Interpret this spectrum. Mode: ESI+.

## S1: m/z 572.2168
• 87.044 / 45 (C4H7O2+)
• 107.049 / 39
• 135.080 / 579 (C9H11O+)
• 143.070 / 999 (C7H11O3+)
• 167.003 / 32
• 173.096 / 125 (C12H13O+)
• 191.106 / 52 (C12H15O2+)
• 209.117 / 53 (C12H17O3+)
• 227.084 / 56
• 253.039 / 137
• 277.143 / 214 (C16H21O4+)
• 319.086 / 645 (C9H19O12+)
What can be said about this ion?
Ion formula probably C23H34N5O12+. This spectrum alone may not be enough to confirm it. RT = 318 s

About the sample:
Sample origin: Homo sapiens
Instrument: Q Exactive
Extract: methanol-water (1:1)
Clinical group: no disease reported
Material: tooth powder
Method: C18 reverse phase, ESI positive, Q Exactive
Project: phase2 1000 teeth
